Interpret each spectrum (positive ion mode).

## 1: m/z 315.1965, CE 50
213.1272 <155> C15H17O+ loss of C5H10O2
199.1117 <145> C14H15O+ loss of C6H12O2
195.9089 <139>
187.1120 <1000> C13H15O+ loss of C7H12O2
171.0807 <260> C12H11O+ loss of C8H16O2
157.0650 <211> C11H9O+ loss of C9H18O2
147.0805 <144> C10H11O+ loss of C10H16O2
145.0650 <171> C10H9O+ loss of C10H18O2
117.0702 <239> C9H9+ loss of C11H18O3
84.9600 <432>
Result: Tentatively CC(C)c1ccc2c(c1)C(=O)CC1C(C)(C(=O)O)CCCC21C or a related isomer (C20H26O3, [M+H]+). Class: Prenol lipids.

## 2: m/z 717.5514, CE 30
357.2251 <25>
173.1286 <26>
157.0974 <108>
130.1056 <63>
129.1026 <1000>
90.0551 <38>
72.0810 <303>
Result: Fragments with one fitting formula: 157.0974 C7H13N2O2+, 129.1026 C6H13N2O+, 72.0810 C4H10N+. Formula: undetermined. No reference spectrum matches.

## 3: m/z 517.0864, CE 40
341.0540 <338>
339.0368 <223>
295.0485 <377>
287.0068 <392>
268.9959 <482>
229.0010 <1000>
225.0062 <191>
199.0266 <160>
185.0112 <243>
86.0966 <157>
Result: Neutral losses: C6H8O6 to 341.0540. Fragments with one fitting formula: 86.0966 C5H12N+. Often a marker: 86.0966 (leucine or isoleucine immonium); isomers are possible. Formula: undetermined. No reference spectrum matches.

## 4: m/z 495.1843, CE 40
319.1515 <1000> C16H24NaO5+ loss of C6H8O6
293.0688 <41>
291.1077 <38>
277.0921 <22>
275.0599 <21>
178.2278 <44>
117.0846 <47>
Result: Best ion formula, uncertain: C22H32NaO11+. This scan alone may not settle the call.

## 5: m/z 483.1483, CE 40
483.1477 <111> C20H28NaO12+ precursor
325.0643 <86>
307.1158 <1000> C14H20NaO6+ loss of C6H8O6
297.1019 <163>
289.1057 <135> C14H18NaO5+ loss of C6H10O7
279.0907 <315>
235.1007 <245>
227.0953 <76>
189.0077 <77>
119.0105 <141> C5H4NaO2+
Result: Ion C20H28NaO12+, likely [M+Na]+ of C20H28O12; structure open. This scan alone may not settle the call.

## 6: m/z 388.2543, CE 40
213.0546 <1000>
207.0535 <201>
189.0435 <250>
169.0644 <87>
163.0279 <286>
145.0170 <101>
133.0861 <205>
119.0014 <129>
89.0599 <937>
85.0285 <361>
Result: Best ion formula, uncertain: C16H38NO9+.

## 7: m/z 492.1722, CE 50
439.9321 <77>
375.1163 <75>
317.0695 <94>
290.0328 <105>
281.1024 <124> C14H17O6+
272.0231 <73>
239.0917 <638> C12H15O5+
221.0809 <1000> C12H13O4+
203.0699 <86> C12H11O3+
179.0704 <555> C10H11O3+
Result: Ion C20H30NO13+, likely [M+NH4]+ of C20H26O13; structure open. This scan alone may not settle the call.

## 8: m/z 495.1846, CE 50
461.7320 <73>
404.3052 <71>
375.0994 <68>
333.3588 <82>
319.1516 <1000> C16H24NaO5+ loss of C6H8O6
291.1694 <117>
291.1068 <120>
271.1041 <79>
203.1199 <72>
53.9008 <70>
Result: Best ion formula, uncertain: C22H32NaO11+.

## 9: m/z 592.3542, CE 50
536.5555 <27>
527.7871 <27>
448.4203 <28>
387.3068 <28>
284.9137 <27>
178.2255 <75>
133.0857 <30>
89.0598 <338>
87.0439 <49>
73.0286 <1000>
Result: Fragments with one fitting formula: 89.0598 C4H9O2+, 73.0286 C3H5O2+. Often a marker: 89.0598 (polyethylene glycol unit); isomers are possible. Ranked ion formulas (unconfirmed): C25H54NO14+ (48% of fragment height). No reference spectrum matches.

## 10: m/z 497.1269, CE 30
497.1259 <213> C20H26NaO13+ precursor
321.1588 <63>
321.1292 <36>
321.0945 <1000> C14H18NaO7+ loss of C6H8O6
320.1545 <41>
319.1508 <33>
303.0839 <73> C14H16NaO6+ loss of C6H10O7
285.1847 <34>
257.1901 <35>
178.2270 <39>
Result: Best ion formula, uncertain: C20H26NaO13+.

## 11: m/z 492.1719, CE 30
439.1240 <107> C20H23O11+ loss of 2 H2O + NH3
358.0213 <130>
317.0689 <140>
299.1131 <219> C14H19O7+ loss of C6H11NO6
293.0699 <159>
290.0330 <100>
281.1020 <1000> C14H17O6+
275.0591 <190>
263.0913 <208> C14H15O5+
239.0915 <403> C12H15O5+
Result: Ion C20H30NO13+, likely [M+NH4]+ of C20H26O13; structure open. This scan alone may not settle the call.

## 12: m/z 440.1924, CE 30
410.8889 <28>
297.7533 <28>
288.0769 <36>
264.1600 <1000> C15H22NO3+ loss of C6H8O6
212.1077 <28>
178.2257 <68>
141.0186 <63> C6H5O4+
113.0854 <28>
85.0287 <28>
72.0811 <146> C4H10N+
Result: Ion C21H30NO9+, likely [M+H]+ of C21H29NO9; structure open. Class: Organooxygen compounds.

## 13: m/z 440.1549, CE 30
404.0013 <34>
247.0965 <1000> C14H15O4+ loss of C6H11NO6
215.0703 <883> C13H11O3+
201.0912 <871> C13H13O2+
195.1826 <33>
159.0283 <36>
141.0185 <158> C6H5O4+
137.0598 <40>
100.0756 <38>
93.8823 <34>
Result: Ion C20H26NO10+, likely [M+NH4]+ of C20H22O10; structure open.

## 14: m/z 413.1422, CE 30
339.0516 <260>
317.0696 <220>
311.0559 <302>
255.0905 <211>
237.1100 <1000> C11H18NaO4+ loss of C6H8O6
237.0661 <107>
219.1015 <138> C13H15O3+ loss of C4H11NaO7
192.1100 <105>
191.1069 <678> C12H15O2+
173.0959 <87> C12H13O+
Result: Best ion formula, uncertain: C17H26NaO10+. This scan alone may not settle the call.

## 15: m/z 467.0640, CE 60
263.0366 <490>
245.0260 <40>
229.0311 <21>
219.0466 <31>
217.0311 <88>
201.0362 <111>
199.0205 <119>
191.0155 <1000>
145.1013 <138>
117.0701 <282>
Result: Fragments with one fitting formula: 145.1013 C11H13+, 117.0701 C9H9+. Formula: undetermined. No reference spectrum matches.

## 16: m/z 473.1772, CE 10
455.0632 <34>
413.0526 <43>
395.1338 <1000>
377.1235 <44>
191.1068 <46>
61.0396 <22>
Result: Best ion formula, uncertain: C24H34KO5S+. This ion alone may not settle the call. Some main peaks are unassigned, so the spectrum may be mixed.

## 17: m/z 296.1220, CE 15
296.1218 <1000> C17H18N3S+ precursor
255.0313 <6>
253.0797 <16> C15H13N2S+ loss of C2H5N
Result: Tentatively c1ccc2c(c1)N=C(N1CCNCC1)c1ccccc1S2 (C17H17N3S, [M+H]+). This scan alone may not settle the call.
Candidates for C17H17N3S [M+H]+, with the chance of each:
  c1ccc2c(c1)N=C(N1CCNCC1)c1ccccc1S2 0.58
  something else 0.42

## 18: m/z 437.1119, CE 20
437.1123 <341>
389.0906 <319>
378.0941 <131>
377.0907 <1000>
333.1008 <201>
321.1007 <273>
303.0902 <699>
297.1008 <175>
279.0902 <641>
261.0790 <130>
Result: Neutral losses: C2H4O2 to 377.0907, C6H8O6 to 261.0790. Formula: undetermined. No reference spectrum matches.

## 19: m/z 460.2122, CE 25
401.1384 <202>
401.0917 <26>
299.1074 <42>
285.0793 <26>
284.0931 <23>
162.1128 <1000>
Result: Neutral losses: C3H9N to 401.1384. Ranked ion formulas (unconfirmed): C28H30NO5+ (86% of fragment height); C20H34N3O7S+ (93% of fragment height). If right, neutral C28H29NO5, [M+H]+. If C28H30NO5+: assigned ions: 401.1384 C25H21O5+, 299.1074 C21H15O2+, 162.1128 C7H16NO3+. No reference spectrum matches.

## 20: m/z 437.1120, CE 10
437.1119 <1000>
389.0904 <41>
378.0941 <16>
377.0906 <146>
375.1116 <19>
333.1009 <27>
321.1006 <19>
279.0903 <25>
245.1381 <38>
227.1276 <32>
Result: Neutral losses: C2H4O2 to 377.0906. Ranked ion formulas (unconfirmed): C17H25O11S+ (87% of fragment height). If right, neutral C17H24O11S, [M+H]+. If C17H25O11S+: fragment formulas: 389.0904 C16H21O9S+, 377.0906 C15H21O9S+, 375.1116 C16H23O8S+, 333.1009 C14H21O7S+, 321.1006 C13H21O7S+, 279.0903 C11H19O6S+, 245.1381 C12H21O5+, 227.1276 C12H19O4+. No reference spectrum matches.

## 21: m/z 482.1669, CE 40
213.0914 <1000> C14H13O2+
178.2266 <33>
122.0271 <24>
Result: Best ion formula, uncertain: C22H28NO11+. This ion alone may not settle the call.

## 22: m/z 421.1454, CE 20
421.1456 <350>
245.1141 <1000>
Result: Ion C19H26NaO9+, likely [M+Na]+ of C19H26O9; structure open.

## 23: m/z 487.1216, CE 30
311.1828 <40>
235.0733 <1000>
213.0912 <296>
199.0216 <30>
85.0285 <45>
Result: Formula: undetermined. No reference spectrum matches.

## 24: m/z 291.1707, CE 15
291.1707 <826> C16H23N2O3+ precursor
273.1857 <23>
273.1105 <59>
267.8714 <47>
248.9008 <69>
230.8902 <25>
166.0865 <243> C9H12NO2+ loss of C7H11NO
126.0916 <1000> C7H12NO+ loss of C9H11NO2
83.0858 <85> C6H11+
55.0542 <39>
Result: Best ion formula, uncertain: C16H23N2O3+.

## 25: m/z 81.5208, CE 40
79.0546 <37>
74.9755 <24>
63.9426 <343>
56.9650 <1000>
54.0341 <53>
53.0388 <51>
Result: Formula: undetermined. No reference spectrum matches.

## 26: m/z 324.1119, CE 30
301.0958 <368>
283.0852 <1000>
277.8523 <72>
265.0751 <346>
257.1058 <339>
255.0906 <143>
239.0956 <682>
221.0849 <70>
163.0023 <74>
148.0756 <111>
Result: Likely metal adduct ion.

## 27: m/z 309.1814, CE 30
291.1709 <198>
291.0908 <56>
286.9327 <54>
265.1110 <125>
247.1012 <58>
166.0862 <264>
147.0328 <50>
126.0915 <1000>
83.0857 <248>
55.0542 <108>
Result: Neutral losses: H2O to 291.1709. Ranked ion formulas (unconfirmed): C16H25N2O4+ (53% of fragment height). If right, neutral C16H24N2O4, [M+H]+. If C16H25N2O4+: fragment formulas: 291.1709 C16H23N2O3+, 166.0862 C9H12NO2+, 126.0915 C7H12NO+, 83.0857 C6H11+, 55.0542 C4H7+. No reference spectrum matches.

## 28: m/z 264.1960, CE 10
264.1956 <1000> C16H26NO2+ precursor
259.8807 <41>
258.8807 <31>
247.0992 <43>
241.0521 <38>
240.9100 <34>
230.0746 <31>
222.8991 <81>
204.8890 <34>
58.0653 <332> C3H8N+
Result: Ion C16H26NO2+, likely [M+H]+ of C16H25NO2; structure open.

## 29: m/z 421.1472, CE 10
421.1464 <1000> C19H26NaO9+ precursor
415.3861 <12>
403.1030 <13>
362.0186 <11>
281.1005 <14> C12H18NaO6+ loss of C7H8O3
259.0935 <56> C13H16NaO4+ loss of C6H10O5
245.1145 <43> C13H18NaO3+ loss of C6H8O6
245.0791 <14> C12H14NaO4+ loss of C7H12O5
98.0600 <12>
72.0247 <11>
Result: Best ion formula, uncertain: C19H26NaO9+.

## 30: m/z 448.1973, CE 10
448.1969 <1000> C23H30NO8+ precursor
399.8720 <25>
389.0852 <28>
363.0090 <32>
272.1648 <234> C17H22NO2+ loss of C6H8O6
272.1293 <29> C16H18NO3+ loss of C7H12O5
117.0552 <27> C5H9O3+
71.0855 <26> C5H11+
56.8904 <26>
52.9784 <24>
Result: Best ion formula, uncertain: C23H30NO8+. This scan alone may not settle the call.
Candidates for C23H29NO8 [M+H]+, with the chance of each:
  CNCCC(Oc1ccc(OC2OC(C(=O)O)C(O)C(O)C2O)cc1C)c1ccccc1 0.16
  something else 0.84

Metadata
Source given for the study: Homo sapiens
Title: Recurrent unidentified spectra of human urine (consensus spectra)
